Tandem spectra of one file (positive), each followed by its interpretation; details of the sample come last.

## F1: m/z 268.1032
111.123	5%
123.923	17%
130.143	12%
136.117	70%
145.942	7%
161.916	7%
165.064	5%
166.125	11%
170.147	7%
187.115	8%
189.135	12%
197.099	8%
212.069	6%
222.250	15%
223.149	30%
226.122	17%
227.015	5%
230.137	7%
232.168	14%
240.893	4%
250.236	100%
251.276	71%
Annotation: Tentative composition C10H14N5O4+. A better scan would help confirm this. Much of the strong signal is not assigned to this ion. Retention time: 24 s.

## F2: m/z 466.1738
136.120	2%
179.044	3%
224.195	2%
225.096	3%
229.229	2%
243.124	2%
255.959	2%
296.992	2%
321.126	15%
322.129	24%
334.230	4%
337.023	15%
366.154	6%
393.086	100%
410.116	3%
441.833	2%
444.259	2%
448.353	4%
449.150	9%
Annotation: Unknown. Retention time: 359 s.

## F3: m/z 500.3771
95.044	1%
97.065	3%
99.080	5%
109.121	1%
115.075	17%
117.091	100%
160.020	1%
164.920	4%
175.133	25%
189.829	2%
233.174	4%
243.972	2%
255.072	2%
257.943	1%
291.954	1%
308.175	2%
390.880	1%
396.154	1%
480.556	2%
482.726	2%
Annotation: Likely PPG (8), CC(O)COC(C)COC(C)COC(C)COC(C)COC(C)COC(C)COC(C)CO (C24H50O9, [M+NH4]+). Likely class: Organooxygen compounds. Retention time: 384 s.
Possible structures for C24H50O9 [M+NH4]+ (probability): PPG (8), CC(O)COC(C)COC(C)COC(C)COC(C)COC(C)COC(C)COC(C)CO: 75%; OCCCOCCCOCCCOCCCOCCCOCCCOCCCOCCCO: 5%; CC(O)COC(C)COC(C)COC(C)COCC(C)OCC(C)OCC(C)OCC(C)O: 4%; not listed: 16%
Peak formulas, by exact mass: 175.133: C9H19O3+; 117.091: C6H13O2+; 115.075: C6H11O2+; 99.080: C6H11O+

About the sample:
Source: Mus musculus
Acquired on: LTQ Orbitrap Velos
Treatment: West Nile virus E218A mutant
Extract: MPLEx chloroform/methanol, lipid phase
Time: 6 days
Method: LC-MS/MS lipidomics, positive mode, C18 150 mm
Material: brain cortex
Strain: C57BL/6J
Project: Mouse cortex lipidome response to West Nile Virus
Keywords: omics, lipidomics, WNV
Repository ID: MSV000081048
